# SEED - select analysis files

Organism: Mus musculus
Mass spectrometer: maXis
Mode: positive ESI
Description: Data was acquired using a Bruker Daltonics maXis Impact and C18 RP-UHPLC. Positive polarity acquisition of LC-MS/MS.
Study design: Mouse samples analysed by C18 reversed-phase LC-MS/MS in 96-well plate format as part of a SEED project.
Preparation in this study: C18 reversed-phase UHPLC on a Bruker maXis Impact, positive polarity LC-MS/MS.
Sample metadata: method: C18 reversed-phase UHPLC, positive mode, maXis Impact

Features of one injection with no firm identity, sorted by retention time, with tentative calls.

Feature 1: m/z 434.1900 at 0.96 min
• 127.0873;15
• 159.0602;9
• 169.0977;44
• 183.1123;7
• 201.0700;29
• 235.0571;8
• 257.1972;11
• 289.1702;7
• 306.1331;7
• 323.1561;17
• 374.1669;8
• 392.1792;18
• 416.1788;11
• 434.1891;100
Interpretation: Likely formula C17H31N5O4S2 ([M+H]+, ion C17H32N5O4S2+). A better scan would help confirm this. (p = 0.81).
Peaks: 127.0873: C6H11N2O+; 159.0602: C6H11N2OS+; 169.0977: C8H13N2O2+; 257.1972: C12H25N4O2+; 289.1702: C12H25N4O2S+; 306.1331: C12H24N3O2S2+; 374.1669: C15H28N5O2S2+ loss of C2H4O2; 392.1792: C15H30N5O3S2+ loss of C2H2O; 416.1788: C17H30N5O3S2+ loss of H2O; 434.1891: precursor

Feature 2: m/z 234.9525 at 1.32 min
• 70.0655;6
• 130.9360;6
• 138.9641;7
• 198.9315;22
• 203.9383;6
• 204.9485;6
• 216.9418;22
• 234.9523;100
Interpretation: Likely inorganic or metal-containing ion. A better scan would help confirm this. (p = 0.78)

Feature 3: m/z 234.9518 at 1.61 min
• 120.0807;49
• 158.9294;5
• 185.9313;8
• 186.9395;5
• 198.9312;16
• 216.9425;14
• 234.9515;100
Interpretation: Likely inorganic or metal-containing ion. A better scan would help confirm this. (p = 0.78)

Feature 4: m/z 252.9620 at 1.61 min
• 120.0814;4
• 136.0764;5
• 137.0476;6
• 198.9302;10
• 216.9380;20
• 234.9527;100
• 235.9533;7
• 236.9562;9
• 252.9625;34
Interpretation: Likely inorganic or metal-containing ion. (p = 0.80)

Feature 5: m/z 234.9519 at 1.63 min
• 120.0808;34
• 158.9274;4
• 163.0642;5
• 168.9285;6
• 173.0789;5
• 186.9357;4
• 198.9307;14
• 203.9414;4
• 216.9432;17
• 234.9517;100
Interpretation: Likely inorganic or metal-containing ion. (p = 0.80)

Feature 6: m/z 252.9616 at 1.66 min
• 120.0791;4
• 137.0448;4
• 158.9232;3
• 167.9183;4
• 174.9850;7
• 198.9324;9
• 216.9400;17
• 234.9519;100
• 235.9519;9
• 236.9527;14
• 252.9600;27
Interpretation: Likely inorganic or metal-containing ion. (p = 0.80)

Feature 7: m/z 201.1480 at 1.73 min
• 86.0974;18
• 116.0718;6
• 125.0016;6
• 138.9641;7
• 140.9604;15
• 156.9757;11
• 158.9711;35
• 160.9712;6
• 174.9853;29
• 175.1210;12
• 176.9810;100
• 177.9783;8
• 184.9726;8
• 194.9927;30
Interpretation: Not annotated.

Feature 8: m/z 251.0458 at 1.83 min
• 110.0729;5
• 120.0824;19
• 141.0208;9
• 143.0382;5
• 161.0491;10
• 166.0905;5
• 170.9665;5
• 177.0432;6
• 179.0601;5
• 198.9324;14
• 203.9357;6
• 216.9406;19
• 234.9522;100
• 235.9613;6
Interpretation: Likely inorganic or metal-containing ion. (p = 0.80)

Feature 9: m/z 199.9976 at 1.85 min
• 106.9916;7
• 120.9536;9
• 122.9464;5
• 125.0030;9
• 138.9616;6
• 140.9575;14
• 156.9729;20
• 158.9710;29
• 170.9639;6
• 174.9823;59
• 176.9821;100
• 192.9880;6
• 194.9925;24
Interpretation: Likely inorganic or metal-containing ion. (p = 0.80)

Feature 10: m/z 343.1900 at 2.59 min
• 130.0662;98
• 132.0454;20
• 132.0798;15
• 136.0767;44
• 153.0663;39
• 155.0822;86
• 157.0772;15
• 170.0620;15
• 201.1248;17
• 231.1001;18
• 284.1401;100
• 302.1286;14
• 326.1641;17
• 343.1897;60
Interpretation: Best ion formula, uncertain: C17H23N6O2+. A better scan would help confirm this. (p = 0.69).
Structure candidates for C17H22N6O2 [M+H]+, most likely first: 11% NC(N)=NCCCC1NC(=O)C(Cc2c[nH]c3ccccc23)NC1=O; 89% something else
Peaks: 130.0662: C9H8N+; 132.0454: C8H6NO+; 136.0767: C8H10NO+; 153.0663: C7H9N2O2+; 155.0822: C7H11N2O2+; 157.0772: C10H9N2+; 170.0620: C11H8NO+; 231.1001: C10H11N6O+; 284.1401: C16H18N3O2+ loss of CH5N3; 326.1641: C17H20N5O2+ loss of NH3; 343.1897: precursor

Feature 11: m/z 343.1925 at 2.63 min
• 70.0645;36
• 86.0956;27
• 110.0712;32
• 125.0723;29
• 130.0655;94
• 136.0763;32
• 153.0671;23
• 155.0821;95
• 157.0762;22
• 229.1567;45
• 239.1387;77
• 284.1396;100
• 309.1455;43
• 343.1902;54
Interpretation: Best ion formula, uncertain: C17H23N6O2+. A better scan would help confirm this. (p = 0.65).
Structure candidates for C17H22N6O2 [M+H]+, most likely first: 11% NC(N)=NCCCC1NC(=O)C(Cc2c[nH]c3ccccc23)NC1=O; 89% something else
Peaks: 70.0645: C4H8N+; 86.0956: C5H12N+; 110.0712: C5H8N3+; 125.0723: C6H9N2O+; 130.0655: C9H8N+; 136.0763: C8H10NO+; 153.0671: C7H9N2O2+; 155.0821: C7H11N2O2+; 157.0762: C10H9N2+; 284.1396: C16H18N3O2+ loss of CH5N3; 309.1455: C16H17N6O+ loss of CH6O; 343.1902: precursor

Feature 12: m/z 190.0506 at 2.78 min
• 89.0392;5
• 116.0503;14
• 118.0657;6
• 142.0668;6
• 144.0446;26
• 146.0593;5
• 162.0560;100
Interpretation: [M+H]+ of C10H7NO3, probably Kynurenic acid, O=C(O)c1cc(=O)c2ccccc2[nH]1. Class: Quinolines and derivatives. (p = 0.78).
Structure candidates for C10H7NO3 [M+H]+, most likely first: 78% Kynurenic acid, O=C(O)c1cc(=O)c2ccccc2[nH]1; 5% 8-hydroxy-2-quinolinecarboxylic acid, O=C(O)c1ccc2cccc(O)c2n1; 17% something else
Peaks: 89.0392: C7H5+; 116.0503: C8H6N+ loss of C2H2O3; 118.0657: C8H8N+ loss of C2O3; 144.0446: C9H6NO+ loss of CH2O2; 146.0593: C9H8NO+ loss of CO2; 162.0560: C9H8NO2+ loss of CO

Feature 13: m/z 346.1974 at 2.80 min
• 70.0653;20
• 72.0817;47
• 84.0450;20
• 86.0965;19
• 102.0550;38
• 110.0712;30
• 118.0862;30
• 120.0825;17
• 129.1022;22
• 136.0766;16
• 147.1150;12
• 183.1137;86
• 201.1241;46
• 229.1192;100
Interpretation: [M+H]+ of C15H27N3O6; a weak lead is Glu-Val-Val, CC(C)C(NC(=O)C(NC(=O)C(N)CCC(=O)O)C(C)C)C(=O)O or something close to it. (p = 0.51).
Structure candidates for C15H27N3O6 [M+H]+, most likely first: 37% Glu-Val-Val, CC(C)C(NC(=O)C(NC(=O)C(N)CCC(=O)O)C(C)C)C(=O)O; 63% something else
Peaks: 70.0653: C4H8N+; 72.0817: C4H10N+; 84.0450: C4H6NO+; 86.0965: C5H12N+; 102.0550: C4H8NO2+; 110.0712: C5H8N3+; 118.0862: C5H12NO2+; 120.0825: C8H10N+; 129.1022: C6H13N2O+; 136.0766: C8H10NO+; 183.1137: C9H15N2O2+; 201.1241: C9H17N2O3+; 229.1192: C10H17N2O4+

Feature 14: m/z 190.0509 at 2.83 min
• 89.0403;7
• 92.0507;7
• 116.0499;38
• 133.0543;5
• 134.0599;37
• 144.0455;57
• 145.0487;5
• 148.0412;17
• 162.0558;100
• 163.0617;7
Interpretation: Likely metal adduct ion. (p = 0.68)

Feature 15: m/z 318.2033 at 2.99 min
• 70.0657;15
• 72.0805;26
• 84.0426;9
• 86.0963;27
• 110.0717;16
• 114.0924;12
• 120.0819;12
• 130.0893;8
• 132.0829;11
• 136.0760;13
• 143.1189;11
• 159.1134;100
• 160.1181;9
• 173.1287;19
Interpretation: Likely formula C14H27N3O5 ([M+H]+, ion C14H28N3O5+). A better scan would help confirm this. (p = 0.92).
Structure candidates for C14H27N3O5 [M+H]+, most likely first: 7% Ser-Val-Leu, CC(C)CC(NC(=O)C(NC(=O)C(N)CO)C(C)C)C(=O)O; 5% Ser-Val-Ile, CCC(C)C(NC(=O)C(NC(=O)C(N)CO)C(C)C)C(=O)O; 3% Ser-Leu-Val, CC(C)CC(NC(=O)C(N)CO)C(=O)NC(C(=O)O)C(C)C; 85% something else
Peaks: 70.0657: C4H8N+; 72.0805: C4H10N+; 86.0963: C5H12N+; 110.0717: C5H8N3+; 114.0924: C6H12NO+; 120.0819: C8H10N+; 132.0829: C9H10N+; 136.0760: C8H10NO+; 143.1189: C7H15N2O+; 159.1134: C7H15N2O2+; 173.1287: C8H17N2O2+

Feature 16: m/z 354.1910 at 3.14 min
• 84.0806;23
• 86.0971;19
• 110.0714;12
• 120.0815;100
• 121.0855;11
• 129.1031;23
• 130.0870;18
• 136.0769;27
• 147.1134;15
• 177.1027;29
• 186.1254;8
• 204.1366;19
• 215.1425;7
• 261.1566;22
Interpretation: Small ions: 120.0815 C8H10N+, 86.0971 C5H12N+, 84.0806 C5H10N+. Commonly read as 120.0815 (phenylalanine immonium), 86.0971 (leucine or isoleucine immonium), 84.0806 (lysine or pipecolate immonium), though other structures fit.

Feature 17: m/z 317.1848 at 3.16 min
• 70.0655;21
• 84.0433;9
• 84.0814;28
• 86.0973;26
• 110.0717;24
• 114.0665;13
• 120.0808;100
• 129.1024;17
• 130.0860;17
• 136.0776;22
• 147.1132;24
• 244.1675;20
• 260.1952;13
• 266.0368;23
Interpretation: Small ions: 86.0973 C5H12N+, 84.0814 C5H10N+, 70.0655 C4H8N+. Commonly read as 86.0973 (leucine or isoleucine immonium), 84.0814 (lysine or pipecolate immonium), 70.0655 (proline immonium), though other structures fit.

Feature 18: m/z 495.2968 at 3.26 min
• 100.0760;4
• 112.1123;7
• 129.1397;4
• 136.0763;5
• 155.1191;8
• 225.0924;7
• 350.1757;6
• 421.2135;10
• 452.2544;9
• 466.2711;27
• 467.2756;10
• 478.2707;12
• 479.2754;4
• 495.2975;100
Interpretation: Likely formula C28H38N4O4 ([M+H]+, ion C28H39N4O4+). Class: Macrolactams. (p = 0.75).
Structure candidates for C28H38N4O4 [M+H]+, most likely first: 17% O=C1CC2NCCCNCCCCN(CCCN1)C(=O)CCc1ccc(O)c(c1)Oc1ccc2cc1 (in silico); 83% something else
Peaks: 100.0760: C5H10NO+; 112.1123: C7H14N+; 129.1397: C7H17N2+; 136.0763: C8H10NO+; 155.1191: C8H15N2O+; 225.0924: C15H13O2+; 350.1757: C22H24NO3+; 421.2135: C25H29N2O4+ loss of C3H10N2; 452.2544: C26H34N3O4+ loss of C2H5N; 466.2711: C27H36N3O4+ loss of CH3N; 478.2707: C28H36N3O4+ loss of NH3; 495.2975: precursor

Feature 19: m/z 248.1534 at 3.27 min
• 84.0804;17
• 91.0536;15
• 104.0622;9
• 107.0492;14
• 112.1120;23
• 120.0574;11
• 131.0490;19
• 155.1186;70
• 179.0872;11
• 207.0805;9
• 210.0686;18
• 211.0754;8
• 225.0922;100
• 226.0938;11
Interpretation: Small ions: 112.1120 C7H14N+, 84.0804 C5H10N+. Commonly read as 84.0804 (lysine or pipecolate immonium), though other structures fit.

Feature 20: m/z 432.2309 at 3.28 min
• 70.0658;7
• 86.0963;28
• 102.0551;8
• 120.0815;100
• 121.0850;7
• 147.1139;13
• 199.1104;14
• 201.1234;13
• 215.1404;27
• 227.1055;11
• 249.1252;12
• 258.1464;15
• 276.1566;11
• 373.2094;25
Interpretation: Small ions: 120.0815 C8H10N+, 102.0551 C4H8NO2+, 86.0963 C5H12N+, 70.0658 C4H8N+. Commonly read as 120.0815 (phenylalanine immonium), 86.0963 (leucine or isoleucine immonium), though other structures fit.

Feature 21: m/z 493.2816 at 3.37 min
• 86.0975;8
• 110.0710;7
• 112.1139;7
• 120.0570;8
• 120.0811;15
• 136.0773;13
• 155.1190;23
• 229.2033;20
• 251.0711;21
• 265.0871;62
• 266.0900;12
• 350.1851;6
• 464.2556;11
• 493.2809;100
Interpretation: [M+H]+ of C28H36N4O4; a weak lead is O=C1CC2NCCCNCCCCN(CCCN1)C(=O)C1c3c(cccc32)OC1c1ccc(O)cc1 or something close to it. (p = 0.50).
Structure candidates for C28H36N4O4 [M+H]+, most likely first: 27% O=C1C2c3cc(ccc3OC2c2ccc(O)cc2)C2CC(O)=NCCCN1CCCCNCCCN2; 15% O=C1CC2NCCCNCCCCN(CCCN1)C(=O)C=Cc1ccc(O)c(c1)Oc1ccc2cc1; 14% O=C1CC2NCCCNCCCCN(CCCN1)C(=O)C1c3c(cccc32)OC1c1ccc(O)cc1; 44% something else
Peaks: 86.0975: C5H12N+; 110.0710: C5H8N3+; 112.1139: C7H14N+; 120.0570: C6H6N3+; 120.0811: C8H10N+; 136.0773: C8H10NO+; 155.1190: C8H15N2O+; 229.2033: C11H25N4O+; 251.0711: C16H11O3+; 265.0871: C17H13O3+; 350.1851: C21H24N3O2+; 464.2556: C27H34N3O4+ loss of CH3N; 493.2809: precursor

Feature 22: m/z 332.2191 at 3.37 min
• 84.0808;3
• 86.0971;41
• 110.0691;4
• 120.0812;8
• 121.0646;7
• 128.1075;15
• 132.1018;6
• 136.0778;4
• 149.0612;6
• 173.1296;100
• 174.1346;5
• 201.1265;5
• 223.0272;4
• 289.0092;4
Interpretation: [M+H]+ of C15H29N3O5; a weak lead is Ser-Ile-Leu, CCC(C)C(NC(=O)C(N)CO)C(=O)NC(CC(C)C)C(=O)O or something close to it. Class: Carboxylic acids and derivatives. (p = 0.51).
Structure candidates for C15H29N3O5 [M+H]+, most likely first: 16% Ser-Ile-Ile, CCC(C)C(NC(=O)C(NC(=O)C(N)CO)C(C)CC)C(=O)O; 10% Ser-Ile-Leu, CCC(C)C(NC(=O)C(N)CO)C(=O)NC(CC(C)C)C(=O)O; 4% Ser-Leu-Leu, CC(C)CC(NC(=O)C(CC(C)C)NC(=O)C(N)CO)C(=O)O; 4% Ser-Leu-Ile, CCC(C)C(NC(=O)C(CC(C)C)NC(=O)C(N)CO)C(=O)O; 66% something else
Peaks: 86.0971: C5H12N+; 120.0812: C8H10N+; 121.0646: C8H9O+; 128.1075: C7H14NO+; 132.1018: C6H14NO2+; 149.0612: C9H9O2+; 173.1296: C8H17N2O2+

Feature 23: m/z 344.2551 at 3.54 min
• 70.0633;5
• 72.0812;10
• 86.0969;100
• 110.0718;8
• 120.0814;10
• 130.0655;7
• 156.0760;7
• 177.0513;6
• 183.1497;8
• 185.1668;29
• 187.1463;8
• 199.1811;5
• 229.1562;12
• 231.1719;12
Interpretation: [M+H]+ of C17H33N3O4; a weak lead is Val-Leu-Ile, CCC(C)C(NC(=O)C(CC(C)C)NC(=O)C(N)C(C)C)C(=O)O or something close to it. Class: Polypeptides. (p = 0.51).
Structure candidates for C17H33N3O4 [M+H]+, most likely first: 6% Val-Ile-Ile, CCC(C)C(NC(=O)C(NC(=O)C(N)C(C)C)C(C)CC)C(=O)O; 4% Val-Ile-Leu, CCC(C)C(NC(=O)C(N)C(C)C)C(=O)NC(CC(C)C)C(=O)O; 3% Val-Leu-Ile, CCC(C)C(NC(=O)C(CC(C)C)NC(=O)C(N)C(C)C)C(=O)O; 87% something else
Peaks: 72.0812: C4H10N+; 86.0969: C5H12N+; 110.0718: C5H8N3+; 120.0814: C8H10N+; 130.0655: C9H8N+; 156.0760: C6H10N3O2+; 183.1497: C10H19N2O+; 185.1668: C10H21N2O+; 187.1463: C9H19N2O2+; 199.1811: C11H23N2O+; 229.1562: C11H21N2O3+; 231.1719: C11H23N2O3+

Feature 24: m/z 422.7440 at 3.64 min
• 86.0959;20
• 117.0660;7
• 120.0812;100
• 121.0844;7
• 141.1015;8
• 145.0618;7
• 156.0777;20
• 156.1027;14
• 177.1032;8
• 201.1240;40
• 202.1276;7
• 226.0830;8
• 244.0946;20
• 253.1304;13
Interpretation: Small ions: 120.0812 C8H10N+, 86.0959 C5H12N+. Commonly read as 120.0812 (phenylalanine immonium), 86.0959 (leucine or isoleucine immonium), though other structures fit.

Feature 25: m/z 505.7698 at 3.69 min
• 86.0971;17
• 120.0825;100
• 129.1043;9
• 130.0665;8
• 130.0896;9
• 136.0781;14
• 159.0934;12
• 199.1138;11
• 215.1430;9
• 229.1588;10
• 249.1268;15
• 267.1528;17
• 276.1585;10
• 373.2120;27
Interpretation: Small ions: 130.0665 C9H8N+, 129.1043 C6H13N2O+, 86.0971 C5H12N+. Commonly read as 86.0971 (leucine or isoleucine immonium), though other structures fit.

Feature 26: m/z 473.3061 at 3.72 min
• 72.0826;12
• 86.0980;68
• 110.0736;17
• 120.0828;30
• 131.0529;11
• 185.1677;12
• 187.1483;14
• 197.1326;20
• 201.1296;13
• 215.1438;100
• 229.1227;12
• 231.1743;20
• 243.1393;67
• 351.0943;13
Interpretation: Small ions: 86.0980 C5H12N+, 72.0826 C4H10N+. Commonly read as 86.0980 (leucine or isoleucine immonium), though other structures fit.

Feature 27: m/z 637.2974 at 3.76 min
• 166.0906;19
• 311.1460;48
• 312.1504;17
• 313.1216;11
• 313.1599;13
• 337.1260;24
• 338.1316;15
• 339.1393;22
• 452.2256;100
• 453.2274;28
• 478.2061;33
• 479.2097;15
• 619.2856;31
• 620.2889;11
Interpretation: Precursor loses H2O to 619.2856. Candidate ion formulas, none certain: C35H42FN2O8+ (score 0.50, explains 97%).

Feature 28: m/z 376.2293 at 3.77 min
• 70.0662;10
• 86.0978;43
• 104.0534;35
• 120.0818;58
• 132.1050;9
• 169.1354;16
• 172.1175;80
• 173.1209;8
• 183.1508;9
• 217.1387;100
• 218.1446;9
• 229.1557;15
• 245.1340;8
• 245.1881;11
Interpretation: Small ions: 169.1354 C9H17N2O+, 120.0818 C8H10N+, 86.0978 C5H12N+, 70.0662 C4H8N+. Commonly read as 120.0818 (phenylalanine immonium), 86.0978 (leucine or isoleucine immonium), though other structures fit. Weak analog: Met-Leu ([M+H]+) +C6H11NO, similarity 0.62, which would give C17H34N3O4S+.

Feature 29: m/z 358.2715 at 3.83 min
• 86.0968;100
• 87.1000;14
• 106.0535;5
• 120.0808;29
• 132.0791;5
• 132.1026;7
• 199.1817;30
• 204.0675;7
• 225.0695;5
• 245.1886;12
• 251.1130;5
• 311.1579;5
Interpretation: Likely formula C18H35N3O4 ([M+H]+, ion C18H36N3O4+). (p = 0.94).
Structure candidates for C18H35N3O4 [M+H]+, most likely first: 15% Leu-leu-leu, CC(C)CC(N)C(=O)NC(CC(C)C)C(=O)NC(CC(C)C)C(=O)O; 4% Ile-Ile-Ile, CCC(C)C(N)C(=O)NC(C(=O)NC(C(=O)O)C(C)CC)C(C)CC; 81% something else
Peaks: 86.0968: C5H12N+; 120.0808: C8H10N+; 132.1026: C6H14NO2+; 199.1817: C11H23N2O+; 245.1886: C12H25N2O3+
